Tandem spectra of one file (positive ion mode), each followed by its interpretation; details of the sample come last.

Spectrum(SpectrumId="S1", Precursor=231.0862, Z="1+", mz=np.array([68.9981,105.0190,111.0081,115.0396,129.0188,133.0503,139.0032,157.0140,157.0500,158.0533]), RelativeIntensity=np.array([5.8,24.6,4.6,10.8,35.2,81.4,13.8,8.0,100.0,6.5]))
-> Peaks explained: 157.0500 C7H9O4+, 133.0503 C5H9O4+, 129.0188 C5H5O4+. Ion C10H15O6+, likely [M+H]+ of C10H14O6; structure open. Eluted at 761 s.
Possible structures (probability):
  5-ethoxy-3-ethoxycarbonyl-3-hydroxy-5-oxopentanoic acid, CCOC(=O)CC(O)(CC(=O)O)C(=O)OCC as [M+H-H2O]+: 0.07
  CCOC(=O)CC(=O)CC(=O)C(=O)OCC as [M+H]+ (in silico): 0.06
  CCOC(=O)CC(O)(CC(=O)OCC)C(=O)O as [M+H-H2O]+: 0.05
  other: 0.82

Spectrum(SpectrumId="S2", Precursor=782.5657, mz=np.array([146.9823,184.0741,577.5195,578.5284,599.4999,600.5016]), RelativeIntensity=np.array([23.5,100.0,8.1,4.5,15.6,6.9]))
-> Tentative composition C42H82NNaO8P+. Likely class: Glycerophospholipids. Eluted at 779 s.

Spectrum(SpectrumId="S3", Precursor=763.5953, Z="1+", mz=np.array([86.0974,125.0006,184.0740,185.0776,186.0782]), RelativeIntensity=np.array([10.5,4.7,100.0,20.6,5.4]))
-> Peaks explained: 184.0740 C5H15NO4P+, 125.0006 C2H6O4P+, 86.0974 C5H12N+. Tentative composition C41H84N2O8P+. Eluted at 753 s.

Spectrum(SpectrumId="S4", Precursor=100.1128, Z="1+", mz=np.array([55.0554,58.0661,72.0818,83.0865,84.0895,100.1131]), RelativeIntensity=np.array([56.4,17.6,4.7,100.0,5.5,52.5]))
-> Assigned ions: 83.0865 C6H11+, 72.0818 C4H10N+, 58.0661 C3H8N+, 55.0554 C4H7+. Ion C6H14N+, likely [M+H]+ of C6H13N; structure open. Likely class: Organonitrogen compounds. Eluted at 764 s.
Possible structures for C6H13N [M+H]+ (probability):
  Cyclohexylamine, NC1CCCCC1: 0.12
  2,2,3,3-tetramethylaziridine, CC1(C)NC1(C)C: 0.04
  other: 0.84

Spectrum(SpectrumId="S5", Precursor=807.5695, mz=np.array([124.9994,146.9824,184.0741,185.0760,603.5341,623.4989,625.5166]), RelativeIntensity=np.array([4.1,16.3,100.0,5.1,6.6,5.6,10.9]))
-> Tentatively the lipid PC 38:6 (C46H80NO8P, [M+H]+). What was isolated is the M+1 isotope of that ion. Eluted at 772 s.

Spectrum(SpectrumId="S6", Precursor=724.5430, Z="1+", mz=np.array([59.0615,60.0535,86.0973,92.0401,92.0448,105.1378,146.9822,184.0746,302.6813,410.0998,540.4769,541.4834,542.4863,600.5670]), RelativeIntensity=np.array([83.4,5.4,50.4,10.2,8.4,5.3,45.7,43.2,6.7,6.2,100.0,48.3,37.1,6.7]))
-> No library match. No formula scored well. By mass alone: 86.0973 C5H12N+, 59.0615 C2H7N2+. Eluted at 774 s.

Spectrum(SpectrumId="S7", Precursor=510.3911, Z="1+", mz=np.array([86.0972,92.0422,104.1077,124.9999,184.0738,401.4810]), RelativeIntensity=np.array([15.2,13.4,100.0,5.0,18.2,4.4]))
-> Tentative composition C26H57NO6P+. The call may need more than this one scan. Eluted at 759 s.

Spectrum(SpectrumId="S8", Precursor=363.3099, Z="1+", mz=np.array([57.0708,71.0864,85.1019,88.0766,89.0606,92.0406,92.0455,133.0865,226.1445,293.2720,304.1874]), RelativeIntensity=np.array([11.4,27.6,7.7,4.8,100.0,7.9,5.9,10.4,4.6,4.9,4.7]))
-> Peaks explained: 85.1019 C6H13+, 71.0864 C5H11+, 57.0708 C4H9+. Likely 3,6,9,12-Tetraoxatetracosan-1-ol, CCCCCCCCCCCCOCCOCCOCCOCCO or a close isomer (C20H42O5, [M+H]+). Likely class: Organooxygen compounds. Eluted at 752 s.
Possible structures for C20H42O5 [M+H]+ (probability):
  3,6,9,12-Tetraoxatetracosan-1-ol, CCCCCCCCCCCCOCCOCCOCCOCCO: 0.88
  other: 0.12

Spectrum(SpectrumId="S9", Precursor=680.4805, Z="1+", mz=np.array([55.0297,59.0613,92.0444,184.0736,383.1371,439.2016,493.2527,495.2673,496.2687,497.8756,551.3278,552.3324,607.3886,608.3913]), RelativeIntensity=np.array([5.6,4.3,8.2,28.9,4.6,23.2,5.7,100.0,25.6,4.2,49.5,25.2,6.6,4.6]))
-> Fragments: 608.3913 C37H55NO4P+, 551.3278 C34H48O4P+, 495.2673 C30H40O4P+, 184.0736 C5H15NO4P+. Tentative composition C42H67NO4P+. Eluted at 780 s.

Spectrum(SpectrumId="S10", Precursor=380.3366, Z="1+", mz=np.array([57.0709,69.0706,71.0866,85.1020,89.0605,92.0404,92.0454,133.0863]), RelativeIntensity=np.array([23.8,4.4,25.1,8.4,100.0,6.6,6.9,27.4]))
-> Main product ions: 71.0866 C5H11+, 57.0709 C4H9+. Likely 3,6,9,12-Tetraoxatetracosan-1-ol, CCCCCCCCCCCCOCCOCCOCCOCCO or a close isomer (C20H42O5, [M+NH4]+). Likely class: Organooxygen compounds. Eluted at 753 s.
Possible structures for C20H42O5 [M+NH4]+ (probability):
  3,6,9,12-Tetraoxatetracosan-1-ol, CCCCCCCCCCCCOCCOCCOCCOCCO: 0.79
  2-[2-[2-[2-(5-methylundecoxy)ethoxy]ethoxy]ethoxy]ethanol, CCCCCCC(C)CCCCOCCOCCOCCOCCO: 0.05
  other: 0.16

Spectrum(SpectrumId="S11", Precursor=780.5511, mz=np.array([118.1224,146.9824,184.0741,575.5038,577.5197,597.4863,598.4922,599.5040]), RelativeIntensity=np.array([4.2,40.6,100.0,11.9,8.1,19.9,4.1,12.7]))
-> Main product ions: 146.9824 C2H5NaO4P+, 118.1224 C6H16NO+. Tentative composition C42H80NNaO8P+. Likely class: Glycerophospholipids. Eluted at 780 s.

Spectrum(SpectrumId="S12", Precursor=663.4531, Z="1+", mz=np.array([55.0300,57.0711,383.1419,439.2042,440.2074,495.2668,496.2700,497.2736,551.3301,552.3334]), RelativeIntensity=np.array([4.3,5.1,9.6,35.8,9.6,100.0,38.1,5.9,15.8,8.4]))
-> Fragments: 495.2668 C30H40O4P+, 439.2042 C26H32O4P+. [M+H]+ of C42H63O4P, probably Tris(2,4-di-tert-butylphenyl)phosphate, CC(C)(C)c1ccc(OP(=O)(Oc2ccc(C(C)(C)C)cc2C(C)(C)C)Oc2ccc(C(C)(C)C)cc2C(C)(C)C)c(C(C)(C)C)c1. Likely class: Organic phosphoric acids and derivatives. Eluted at 776 s.
Possible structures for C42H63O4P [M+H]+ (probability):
  Tris(2,4-di-tert-butylphenyl)phosphate, CC(C)(C)c1ccc(OP(=O)(Oc2ccc(C(C)(C)C)cc2C(C)(C)C)Oc2ccc(C(C)(C)C)cc2C(C)(C)C)c(C(C)(C)C)c1: 0.82
  other: 0.18

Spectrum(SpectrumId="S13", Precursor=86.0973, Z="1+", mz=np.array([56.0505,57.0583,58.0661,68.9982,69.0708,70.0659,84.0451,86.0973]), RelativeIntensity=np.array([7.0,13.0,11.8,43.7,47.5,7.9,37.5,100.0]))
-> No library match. No formula scored well. Neutral losses: NH3 to 69.0708, C2H4 to 58.0661. By mass alone: 70.0659 C4H8N+, 69.0708 C5H9+, 58.0661 C3H8N+, 56.0505 C3H6N+. Eluted at 773 s.

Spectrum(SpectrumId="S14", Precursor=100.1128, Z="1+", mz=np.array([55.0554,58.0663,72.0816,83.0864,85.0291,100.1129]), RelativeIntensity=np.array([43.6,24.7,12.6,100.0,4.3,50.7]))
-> Fragments: 83.0864 C6H11+, 58.0663 C3H8N+, 55.0554 C4H7+. Ion C6H14N+, likely [M+H]+ of C6H13N; structure open. Likely class: Organonitrogen compounds. Eluted at 795 s.
Possible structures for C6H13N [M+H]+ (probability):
  Cyclohexylamine, NC1CCCCC1: 0.12
  2,2,3,3-tetramethylaziridine, CC1(C)NC1(C)C: 0.04
  other: 0.84

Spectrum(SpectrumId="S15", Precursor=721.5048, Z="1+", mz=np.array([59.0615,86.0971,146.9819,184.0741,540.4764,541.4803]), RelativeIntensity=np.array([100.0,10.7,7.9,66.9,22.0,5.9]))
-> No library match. No formula scored well. By mass alone: 86.0971 C5H12N+, 59.0615 C2H7N2+. Eluted at 780 s.

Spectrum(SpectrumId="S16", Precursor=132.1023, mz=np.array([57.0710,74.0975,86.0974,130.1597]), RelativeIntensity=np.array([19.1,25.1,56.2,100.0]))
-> Peaks explained: 86.0974 C5H12N+, 74.0975 C4H12N+, 57.0710 C4H9+. Ion formula C6H14NO2+; adduct and structure open. Likely class: Carboxylic acids and derivatives. Eluted at 775 s.

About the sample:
Organism: Homo sapiens
Instrument: Q Exactive
Material: cultured cells
Data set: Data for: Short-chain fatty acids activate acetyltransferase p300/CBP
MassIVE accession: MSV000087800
